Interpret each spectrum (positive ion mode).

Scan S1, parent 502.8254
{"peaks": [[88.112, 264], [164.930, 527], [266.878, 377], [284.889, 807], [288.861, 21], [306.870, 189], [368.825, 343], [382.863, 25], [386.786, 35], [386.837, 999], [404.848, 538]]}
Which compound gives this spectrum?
Likely inorganic or metal-containing ion. Estimated probability 0.80.

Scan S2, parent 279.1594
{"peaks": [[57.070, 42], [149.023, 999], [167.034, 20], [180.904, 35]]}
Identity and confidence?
Ion C16H23O4+, likely [M+H]+ of C16H22O4; structure open. Estimated probability 0.77.
Chance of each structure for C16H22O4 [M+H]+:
- Dibutyl phthalate, CCCCOC(=O)c1ccccc1C(=O)OCCCC, p=0.47
- Octyl hydrogen phthalate, CCCCCCCCOC(=O)c1ccccc1C(=O)O, p=0.10
- Diisobutyl phthalate, CC(C)COC(=O)c1ccccc1C(=O)OCC(C)C, p=0.06
- Butyl isobutyl phthalate, CCCCOC(=O)c1ccccc1C(=O)OCC(C)C, p=0.03
- none of these, p=0.34
Annotated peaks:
- m/z 57.070 C4H9+
- m/z 149.023 C8H5O3+ (loss of C8H18O)

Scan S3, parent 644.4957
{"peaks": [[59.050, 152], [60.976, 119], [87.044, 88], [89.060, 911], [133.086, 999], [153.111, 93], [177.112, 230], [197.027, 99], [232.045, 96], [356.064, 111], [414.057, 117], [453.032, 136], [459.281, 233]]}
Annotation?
Ion C32H70NO11+, likely [M+NH4]+ of C32H66O11; structure open. Likely class: Organooxygen compounds. Estimated probability 0.86.
Chance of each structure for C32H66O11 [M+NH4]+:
- CCCCCCCCCCCCOCCOCCOCCOCCOCCOCCOCCOCCOCCOCCO, p=0.37
- CC(C)CC(C)CC(CC(C)C)OCCOCCOCCOCCOCCOCCOCCOCCOCCOCCO, p=0.06
- CCCCCCCCCCC(C)OCCOCCOCCOCCOCCOCCOCCOCCOCCOCCO (in silico), p=0.04
- none of these, p=0.53
Annotated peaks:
- m/z 59.050 C3H7O+
- m/z 87.044 C4H7O2+
- m/z 89.060 C4H9O2+
- m/z 133.086 C6H13O3+
- m/z 177.112 C8H17O4+
- m/z 459.281 C20H43O11+ (loss of C12H27N)

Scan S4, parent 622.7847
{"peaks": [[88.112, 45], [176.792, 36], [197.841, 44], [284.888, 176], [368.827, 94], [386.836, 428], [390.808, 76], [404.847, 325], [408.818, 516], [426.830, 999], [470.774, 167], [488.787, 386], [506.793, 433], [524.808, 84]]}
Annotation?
Likely inorganic or metal-containing ion. Estimated probability 0.80.

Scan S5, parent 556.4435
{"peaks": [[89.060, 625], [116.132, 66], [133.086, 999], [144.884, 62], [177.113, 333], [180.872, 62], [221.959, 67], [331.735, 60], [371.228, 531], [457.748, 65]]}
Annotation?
Likely Octaethylene glycol monododecyl ether, CCCCCCCCCCCCOCCOCCOCCOCCOCCOCCOCCOCCO or a close isomer (C28H58O9, [M+NH4]+). Estimated probability 0.74.
Chance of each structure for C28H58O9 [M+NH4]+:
- Octaethylene glycol monododecyl ether, CCCCCCCCCCCCOCCOCCOCCOCCOCCOCCOCCOCCO, p=0.74
- none of these, p=0.26
Annotated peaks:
- m/z 89.060 C4H9O2+
- m/z 133.086 C6H13O3+
- m/z 177.113 C8H17O4+
- m/z 371.228 C16H35O9+ (loss of C12H27N)

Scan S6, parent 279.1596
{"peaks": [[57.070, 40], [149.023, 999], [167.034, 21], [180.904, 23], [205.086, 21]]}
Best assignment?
Ion C16H23O4+, likely [M+H]+ of C16H22O4; structure open. Estimated probability 0.77.
Chance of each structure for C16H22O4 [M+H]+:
- Dibutyl phthalate, CCCCOC(=O)c1ccccc1C(=O)OCCCC, p=0.47
- Octyl hydrogen phthalate, CCCCCCCCOC(=O)c1ccccc1C(=O)O, p=0.10
- Diisobutyl phthalate, CC(C)COC(=O)c1ccccc1C(=O)OCC(C)C, p=0.07
- Butyl isobutyl phthalate, CCCCOC(=O)c1ccccc1C(=O)OCC(C)C, p=0.05
- none of these, p=0.31
Annotated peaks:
- m/z 149.023 C8H5O3+ (loss of C8H18O)

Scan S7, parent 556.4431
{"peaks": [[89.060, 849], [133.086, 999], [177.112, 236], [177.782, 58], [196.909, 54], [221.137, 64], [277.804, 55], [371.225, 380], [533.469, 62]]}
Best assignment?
Likely Octaethylene glycol monododecyl ether, CCCCCCCCCCCCOCCOCCOCCOCCOCCOCCOCCOCCO or a close isomer (C28H58O9, [M+NH4]+). Estimated probability 0.75.
Chance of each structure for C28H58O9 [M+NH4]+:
- Octaethylene glycol monododecyl ether, CCCCCCCCCCCCOCCOCCOCCOCCOCCOCCOCCOCCO, p=0.75
- none of these, p=0.25
Annotated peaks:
- m/z 89.060 C4H9O2+
- m/z 133.086 C6H13O3+
- m/z 177.112 C8H17O4+

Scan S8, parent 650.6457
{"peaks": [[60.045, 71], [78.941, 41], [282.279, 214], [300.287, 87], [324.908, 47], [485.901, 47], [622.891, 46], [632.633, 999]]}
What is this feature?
Tentatively the lipid Cer 42:1;O2 (C42H83NO3, [M+H]+). Estimated probability 0.56.
Annotated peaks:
- m/z 60.045 C2H6NO+
- m/z 282.279 C18H36NO+
- m/z 632.633 C42H82NO2+ (loss of H2O)

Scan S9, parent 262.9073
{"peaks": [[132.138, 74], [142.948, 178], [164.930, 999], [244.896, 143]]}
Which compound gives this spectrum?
Likely inorganic or metal-containing ion. Estimated probability 0.80.

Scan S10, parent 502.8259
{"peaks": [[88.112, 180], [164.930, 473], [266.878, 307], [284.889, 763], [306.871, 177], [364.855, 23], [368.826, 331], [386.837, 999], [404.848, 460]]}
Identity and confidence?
Likely inorganic or metal-containing ion. Estimated probability 0.80.

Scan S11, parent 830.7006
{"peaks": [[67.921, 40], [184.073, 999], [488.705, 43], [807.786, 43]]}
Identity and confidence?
Likely the lipid PC O-40:1 (C48H96NO7P, [M+H]+). Estimated probability 0.81.
Annotated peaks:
- m/z 184.073 C5H15NO4P+

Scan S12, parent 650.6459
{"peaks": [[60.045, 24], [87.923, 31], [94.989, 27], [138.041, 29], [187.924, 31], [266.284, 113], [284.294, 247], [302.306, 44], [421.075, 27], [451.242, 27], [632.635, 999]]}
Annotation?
Tentatively the lipid Cer 42:1;O2 (C42H83NO3, [M+H]+). Estimated probability 0.66.
Annotated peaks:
- m/z 266.284 C18H36N+
- m/z 284.294 C18H38NO+
- m/z 302.306 C18H40NO2+
- m/z 632.635 C42H82NO2+ (loss of H2O)

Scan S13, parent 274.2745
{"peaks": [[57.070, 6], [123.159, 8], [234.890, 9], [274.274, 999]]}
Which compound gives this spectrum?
The ion is C16H36NO2+.

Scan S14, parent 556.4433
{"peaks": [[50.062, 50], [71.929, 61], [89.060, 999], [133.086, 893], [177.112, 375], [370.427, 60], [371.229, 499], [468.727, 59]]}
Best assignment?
Likely Octaethylene glycol monododecyl ether, CCCCCCCCCCCCOCCOCCOCCOCCOCCOCCOCCOCCO or a close isomer (C28H58O9, [M+NH4]+). Estimated probability 0.75.
Chance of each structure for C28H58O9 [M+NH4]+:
- Octaethylene glycol monododecyl ether, CCCCCCCCCCCCOCCOCCOCCOCCOCCOCCOCCOCCO, p=0.75
- none of these, p=0.25
Annotated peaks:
- m/z 89.060 C4H9O2+
- m/z 133.086 C6H13O3+
- m/z 177.112 C8H17O4+
- m/z 371.229 C16H35O9+ (loss of C12H27N)

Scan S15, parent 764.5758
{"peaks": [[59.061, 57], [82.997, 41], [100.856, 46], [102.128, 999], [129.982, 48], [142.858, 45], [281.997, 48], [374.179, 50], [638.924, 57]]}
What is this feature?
Fragments with one fitting formula: 102.128 C6H16N+, 59.061 C2H7N2+.

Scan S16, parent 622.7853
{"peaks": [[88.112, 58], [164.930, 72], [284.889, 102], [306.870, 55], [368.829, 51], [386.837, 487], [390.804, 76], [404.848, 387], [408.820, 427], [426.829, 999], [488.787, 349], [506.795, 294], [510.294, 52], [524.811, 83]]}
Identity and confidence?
Likely inorganic or metal-containing ion. Estimated probability 0.80.

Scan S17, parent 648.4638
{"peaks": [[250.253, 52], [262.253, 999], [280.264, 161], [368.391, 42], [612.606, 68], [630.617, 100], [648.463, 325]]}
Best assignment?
Ion formula probably C42H64O3P+. The selected precursor is its M+1 isotope peak.

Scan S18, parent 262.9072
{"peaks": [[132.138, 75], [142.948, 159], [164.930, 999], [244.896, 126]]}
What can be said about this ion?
Likely inorganic or metal-containing ion. Estimated probability 0.80.

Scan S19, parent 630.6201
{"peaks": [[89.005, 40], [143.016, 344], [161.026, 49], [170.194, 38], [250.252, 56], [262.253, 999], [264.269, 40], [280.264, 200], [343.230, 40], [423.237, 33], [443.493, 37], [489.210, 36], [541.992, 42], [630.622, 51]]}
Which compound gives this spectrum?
Ion C42H80NO2+, likely [M+H-H2O]+ of C42H81NO3; structure open. Likely class: Sphingolipids. This scan alone may not settle the call. Estimated probability 0.89.
Annotated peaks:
- m/z 250.252 C17H32N+
- m/z 262.253 C18H32N+
- m/z 280.264 C18H34NO+
- m/z 630.622 C42H80NO2+ precursor

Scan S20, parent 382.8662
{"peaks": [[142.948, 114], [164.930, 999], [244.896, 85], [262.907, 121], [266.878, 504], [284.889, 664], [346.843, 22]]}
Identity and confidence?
Likely inorganic or metal-containing ion. Estimated probability 0.80.

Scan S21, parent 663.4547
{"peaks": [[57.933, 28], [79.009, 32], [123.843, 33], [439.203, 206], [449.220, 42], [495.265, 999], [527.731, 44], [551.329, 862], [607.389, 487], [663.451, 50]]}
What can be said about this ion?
[M+H]+ of C42H63O4P, probably Tris(2,4-di-tert-butylphenyl)phosphate, CC(C)(C)c1ccc(OP(=O)(Oc2ccc(C(C)(C)C)cc2C(C)(C)C)Oc2ccc(C(C)(C)C)cc2C(C)(C)C)c(C(C)(C)C)c1. Estimated probability 0.80.
Chance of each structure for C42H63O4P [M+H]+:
- Tris(2,4-di-tert-butylphenyl)phosphate, CC(C)(C)c1ccc(OP(=O)(Oc2ccc(C(C)(C)C)cc2C(C)(C)C)Oc2ccc(C(C)(C)C)cc2C(C)(C)C)c(C(C)(C)C)c1, p=0.80
- tris(3,5-ditert-butylphenyl) phosphate, CC(C)(C)c1cc(OP(=O)(Oc2cc(C(C)(C)C)cc(C(C)(C)C)c2)Oc2cc(C(C)(C)C)cc(C(C)(C)C)c2)cc(C(C)(C)C)c1, p=0.04
- none of these, p=0.16
Annotated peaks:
- m/z 439.203 C26H32O4P+
- m/z 495.265 C30H40O4P+ (loss of C12H24)
- m/z 551.329 C34H48O4P+ (loss of C8H16)
- m/z 607.389 C38H56O4P+ (loss of C4H8)
- m/z 663.451 C42H64O4P+ precursor

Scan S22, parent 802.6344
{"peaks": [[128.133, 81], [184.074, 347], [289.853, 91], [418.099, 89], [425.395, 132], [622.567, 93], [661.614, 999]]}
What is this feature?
Ion formula probably C45H89NO8P+. Estimated probability 0.80.
Annotated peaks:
- m/z 184.074 C5H15NO4P+
- m/z 661.614 C43H81O4+ (loss of C2H8NO4P)

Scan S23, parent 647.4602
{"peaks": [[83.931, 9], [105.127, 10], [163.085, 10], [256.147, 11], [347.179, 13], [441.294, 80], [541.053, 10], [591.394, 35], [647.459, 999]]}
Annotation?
Ion C42H64O3P+, likely [M+H]+ of C42H63O3P; structure open. Estimated probability 0.79.
Chance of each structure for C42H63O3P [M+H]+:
- Irgafos 168, CC(C)(C)c1ccc(OP(Oc2ccc(C(C)(C)C)cc2C(C)(C)C)Oc2ccc(C(C)(C)C)cc2C(C)(C)C)c(C(C)(C)C)c1, p=0.12
- CC(C)(C)c1cc(P(c2cc(C(C)(C)C)c(O)c(C(C)(C)C)c2)c2cc(C(C)(C)C)c(O)c(C(C)(C)C)c2)cc(C(C)(C)C)c1O, p=0.07
- tris(3,5-ditert-butylphenyl) phosphite, CC(C)(C)c1cc(OP(Oc2cc(C(C)(C)C)cc(C(C)(C)C)c2)Oc2cc(C(C)(C)C)cc(C(C)(C)C)c2)cc(C(C)(C)C)c1, p=0.04
- tris(2,4-dibutylphenyl) phosphite, CCCCc1ccc(OP(Oc2ccc(CCCC)cc2CCCC)Oc2ccc(CCCC)cc2CCCC)c(CCCC)c1, p=0.03
- tris(2,3-dibutylphenyl) phosphite, CCCCc1cccc(OP(Oc2cccc(CCCC)c2CCCC)Oc2cccc(CCCC)c2CCCC)c1CCCC, p=0.03
- none of these, p=0.71
Annotated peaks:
- m/z 347.179 C27H23+
- m/z 647.459 C42H64O3P+ precursor

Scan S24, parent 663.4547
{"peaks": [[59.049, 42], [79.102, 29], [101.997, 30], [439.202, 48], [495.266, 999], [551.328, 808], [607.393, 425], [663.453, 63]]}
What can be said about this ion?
[M+H]+ of C42H63O4P, probably Tris(2,4-di-tert-butylphenyl)phosphate, CC(C)(C)c1ccc(OP(=O)(Oc2ccc(C(C)(C)C)cc2C(C)(C)C)Oc2ccc(C(C)(C)C)cc2C(C)(C)C)c(C(C)(C)C)c1. Estimated probability 0.80.
Chance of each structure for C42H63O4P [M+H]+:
- Tris(2,4-di-tert-butylphenyl)phosphate, CC(C)(C)c1ccc(OP(=O)(Oc2ccc(C(C)(C)C)cc2C(C)(C)C)Oc2ccc(C(C)(C)C)cc2C(C)(C)C)c(C(C)(C)C)c1, p=0.80
- tris(3,5-ditert-butylphenyl) phosphate, CC(C)(C)c1cc(OP(=O)(Oc2cc(C(C)(C)C)cc(C(C)(C)C)c2)Oc2cc(C(C)(C)C)cc(C(C)(C)C)c2)cc(C(C)(C)C)c1, p=0.04
- none of these, p=0.16
Annotated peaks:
- m/z 59.049 C3H7O+
- m/z 439.202 C26H32O4P+
- m/z 495.266 C30H40O4P+ (loss of C12H24)
- m/z 551.328 C34H48O4P+ (loss of C8H16)
- m/z 607.393 C38H56O4P+ (loss of C4H8)
- m/z 663.453 C42H64O4P+ precursor

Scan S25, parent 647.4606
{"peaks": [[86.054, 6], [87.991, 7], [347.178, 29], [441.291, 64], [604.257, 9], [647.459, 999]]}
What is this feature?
Tentatively Irgafos 168, CC(C)(C)c1ccc(OP(Oc2ccc(C(C)(C)C)cc2C(C)(C)C)Oc2ccc(C(C)(C)C)cc2C(C)(C)C)c(C(C)(C)C)c1 (C42H63O3P, [M+H]+). Likely class: Benzene and substituted derivatives. Estimated probability 0.67.
Chance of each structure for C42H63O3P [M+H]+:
- Irgafos 168, CC(C)(C)c1ccc(OP(Oc2ccc(C(C)(C)C)cc2C(C)(C)C)Oc2ccc(C(C)(C)C)cc2C(C)(C)C)c(C(C)(C)C)c1, p=0.67
- none of these, p=0.33
Annotated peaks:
- m/z 347.178 C20H28O3P+
- m/z 647.459 C42H64O3P+ precursor

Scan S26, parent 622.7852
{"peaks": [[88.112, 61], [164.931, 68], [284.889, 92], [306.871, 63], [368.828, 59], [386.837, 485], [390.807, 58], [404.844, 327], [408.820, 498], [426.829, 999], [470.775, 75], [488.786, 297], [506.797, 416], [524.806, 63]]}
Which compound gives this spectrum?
Likely inorganic or metal-containing ion. Estimated probability 0.80.

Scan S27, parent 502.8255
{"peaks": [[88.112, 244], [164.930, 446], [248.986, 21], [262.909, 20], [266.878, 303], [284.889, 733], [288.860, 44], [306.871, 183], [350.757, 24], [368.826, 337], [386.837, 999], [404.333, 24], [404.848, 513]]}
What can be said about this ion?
Likely inorganic or metal-containing ion. Estimated probability 0.80.

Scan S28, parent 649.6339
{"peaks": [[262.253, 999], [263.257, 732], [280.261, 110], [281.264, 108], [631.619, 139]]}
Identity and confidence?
The ion is C42H82NO3+. The selected precursor is its M+1 isotope peak.

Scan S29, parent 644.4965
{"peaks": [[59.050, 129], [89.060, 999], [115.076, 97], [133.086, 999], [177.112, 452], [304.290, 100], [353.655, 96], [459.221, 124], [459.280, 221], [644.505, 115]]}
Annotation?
Ion C32H70NO11+, likely [M+NH4]+ of C32H66O11; structure open. Estimated probability 0.87.
Chance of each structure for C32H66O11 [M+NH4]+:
- CCCCCCCCCCCCOCCOCCOCCOCCOCCOCCOCCOCCOCCOCCO, p=0.37
- CC(C)CC(C)CC(CC(C)C)OCCOCCOCCOCCOCCOCCOCCOCCOCCOCCO, p=0.06
- CCCCCCCCCCC(C)OCCOCCOCCOCCOCCOCCOCCOCCOCCOCCO (in silico), p=0.04
- none of these, p=0.53
Annotated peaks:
- m/z 59.050 C3H7O+
- m/z 89.060 C4H9O2+
- m/z 115.076 C6H11O2+
- m/z 133.086 C6H13O3+
- m/z 177.112 C8H17O4+
- m/z 459.280 C20H43O11+ (loss of C12H27N)

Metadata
Sample origin: Homo sapiens
Acquired on: Thermo Q Exactive Orbitrap
Material: prostate cancer cells
Genotype: THEM6 knockout 2 (CRISPR)
Strain: 22Rv1
Extract: butanol-methanol 1:1
Sample metadata: chromatography: Reversed phase; Acquity CSH C18 (100 x 2.1mm, 1.7um); condition: 22rv1_T6_KO2
Study: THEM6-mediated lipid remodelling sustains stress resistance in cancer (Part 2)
